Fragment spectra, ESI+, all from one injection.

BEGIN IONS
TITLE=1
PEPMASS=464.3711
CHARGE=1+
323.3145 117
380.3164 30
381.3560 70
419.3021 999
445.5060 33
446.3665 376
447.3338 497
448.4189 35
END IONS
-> Ion formula probably C28H50NO4+. This scan alone may not settle the call. RT = 2190 s

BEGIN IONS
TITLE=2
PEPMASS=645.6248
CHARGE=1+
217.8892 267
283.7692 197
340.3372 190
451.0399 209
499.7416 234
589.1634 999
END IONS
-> Ion formula probably C40H82N2NaO2+. Another ion of the same compound would help confirm this. RT = 2195 s

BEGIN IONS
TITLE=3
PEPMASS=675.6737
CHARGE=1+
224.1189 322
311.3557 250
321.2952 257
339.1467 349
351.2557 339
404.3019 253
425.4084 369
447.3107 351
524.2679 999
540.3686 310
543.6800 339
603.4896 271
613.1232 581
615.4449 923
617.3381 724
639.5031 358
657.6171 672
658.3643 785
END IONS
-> Ion formula probably C44H87N2O2+. Another ion of the same compound would help confirm this. RT = 2229 s

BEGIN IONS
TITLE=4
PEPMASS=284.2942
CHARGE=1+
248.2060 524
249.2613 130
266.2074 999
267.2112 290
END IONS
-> Ion formula probably C18H38NO+. This scan alone may not settle the call. Much of the strong signal is not assigned to this ion. RT = 2235 s

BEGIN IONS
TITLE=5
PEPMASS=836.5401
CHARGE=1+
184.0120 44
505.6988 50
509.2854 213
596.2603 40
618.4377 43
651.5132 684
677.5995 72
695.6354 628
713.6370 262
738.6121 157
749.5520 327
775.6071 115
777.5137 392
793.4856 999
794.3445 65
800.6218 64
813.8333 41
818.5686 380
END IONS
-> Ion formula C46H79NO10P+; adduct and structure open. This scan alone may not settle the call. RT = 2238 s

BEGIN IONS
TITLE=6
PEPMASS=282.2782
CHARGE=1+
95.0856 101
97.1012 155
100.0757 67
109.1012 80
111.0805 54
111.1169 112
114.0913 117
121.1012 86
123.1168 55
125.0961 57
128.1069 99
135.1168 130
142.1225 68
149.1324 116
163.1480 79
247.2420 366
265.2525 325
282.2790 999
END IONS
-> A weak lead: FA 18:1 amide, C18H35NO, [M+H]+. Estimated probability 0.50. RT = 2242 s.
Annotated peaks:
  95.0856 C7H11+
  97.1012 C7H13+
  100.0757 C5H10NO+
  109.1012 C8H13+
  111.0805 C7H11O+
  111.1169 C8H15+
  114.0913 C6H12NO+
  121.1012 C9H13+
  123.1168 C9H15+
  125.0961 C8H13O+
  128.1069 C7H14NO+
  135.1168 C10H15+
  142.1225 C8H16NO+
  149.1324 C11H17+
  247.2420 C18H31+ loss of H2O + NH3
  265.2525 C18H33O+ loss of NH3
  282.2790 C18H36NO+ (precursor)

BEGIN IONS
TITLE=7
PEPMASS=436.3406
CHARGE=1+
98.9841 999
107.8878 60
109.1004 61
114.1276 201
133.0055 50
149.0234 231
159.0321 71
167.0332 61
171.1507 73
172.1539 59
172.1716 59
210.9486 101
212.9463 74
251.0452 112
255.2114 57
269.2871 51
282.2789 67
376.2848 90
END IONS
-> Ion formula probably C26H46NO4+. This scan alone may not settle the call. Much of the strong signal is not assigned to this ion. RT = 2243 s

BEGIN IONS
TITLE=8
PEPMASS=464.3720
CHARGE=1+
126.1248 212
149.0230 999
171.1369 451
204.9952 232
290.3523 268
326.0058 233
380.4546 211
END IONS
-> Ion C28H50NO4+, likely [M+NH4]+ of C28H46O4; structure open. Likely class: Benzene and substituted derivatives. Estimated probability 0.70. RT = 2256 s.
Annotated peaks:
  149.0230 C8H5O3+
  171.1369 C10H19O2+
Possible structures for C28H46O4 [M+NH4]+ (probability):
  Didecyl phthalate, CCCCCCCCCCOC(=O)c1ccccc1C(=O)OCCCCCCCCCC: 0.30
  not listed: 0.70

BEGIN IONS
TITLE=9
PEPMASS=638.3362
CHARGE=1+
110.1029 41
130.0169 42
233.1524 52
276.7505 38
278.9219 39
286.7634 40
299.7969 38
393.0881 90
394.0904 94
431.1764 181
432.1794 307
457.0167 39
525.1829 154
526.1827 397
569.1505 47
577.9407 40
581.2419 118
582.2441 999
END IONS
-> Ion formula probably C33H54NO7P2+. Another ion of the same compound would help confirm this. Much of the strong signal is not assigned to this ion. RT = 2259 s

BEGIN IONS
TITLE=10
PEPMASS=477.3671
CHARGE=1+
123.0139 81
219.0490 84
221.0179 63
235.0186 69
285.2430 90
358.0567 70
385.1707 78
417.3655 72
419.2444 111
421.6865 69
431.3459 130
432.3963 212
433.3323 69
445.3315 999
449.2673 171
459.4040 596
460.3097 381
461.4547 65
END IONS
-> Ion formula probably C28H49N2O4+. RT = 2265 s

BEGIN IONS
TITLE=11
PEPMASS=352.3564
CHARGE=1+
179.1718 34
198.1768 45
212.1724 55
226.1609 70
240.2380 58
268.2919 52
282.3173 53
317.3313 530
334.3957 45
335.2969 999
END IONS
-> Ion formula C23H46NO+; adduct and structure open. This scan alone may not settle the call. Much of the strong signal is not assigned to this ion. RT = 2279 s

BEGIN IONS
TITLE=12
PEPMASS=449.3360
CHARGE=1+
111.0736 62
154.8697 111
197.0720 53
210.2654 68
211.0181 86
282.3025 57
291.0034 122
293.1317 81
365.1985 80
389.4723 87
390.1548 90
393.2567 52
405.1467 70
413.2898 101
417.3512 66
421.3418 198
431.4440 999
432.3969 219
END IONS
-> Ion formula probably C26H45N2O4+. This scan alone may not settle the call. RT = 2282 s

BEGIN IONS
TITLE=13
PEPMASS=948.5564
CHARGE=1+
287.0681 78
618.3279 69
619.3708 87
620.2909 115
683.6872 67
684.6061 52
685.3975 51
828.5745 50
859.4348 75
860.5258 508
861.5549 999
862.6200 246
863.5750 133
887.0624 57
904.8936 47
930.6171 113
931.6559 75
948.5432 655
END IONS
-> Ion formula probably C51H83NO13P+. Another ion of the same compound would help confirm this. RT = 2284 s

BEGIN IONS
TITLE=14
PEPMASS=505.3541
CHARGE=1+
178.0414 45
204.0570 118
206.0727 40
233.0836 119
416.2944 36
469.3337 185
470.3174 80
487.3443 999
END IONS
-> Neutral losses: H2O to 487.3443, 2 H2O to 469.3337. Tentative formulas, best first: C30H50ClN2O2+ (score 0.21, explains 100%). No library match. RT = 2290 s

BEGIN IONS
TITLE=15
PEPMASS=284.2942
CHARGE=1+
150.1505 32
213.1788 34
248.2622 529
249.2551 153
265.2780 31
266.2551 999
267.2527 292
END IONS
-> Ion formula probably C18H38NO+. Much of the strong signal is not assigned to this ion. RT = 2298 s

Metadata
Species: Mus musculus
Acquired on: LTQ Orbitrap Velos
Preparation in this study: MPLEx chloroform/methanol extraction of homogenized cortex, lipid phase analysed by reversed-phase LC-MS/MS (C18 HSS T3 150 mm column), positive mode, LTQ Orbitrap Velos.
This injection: material: brain cortex; strain: C57BL/6J; time: 1 days; extract: MPLEx chloroform/methanol, lipid phase; treatment: wild-type West Nile virus; method: LC-MS/MS lipidomics, positive mode, C18 150 mm
Study: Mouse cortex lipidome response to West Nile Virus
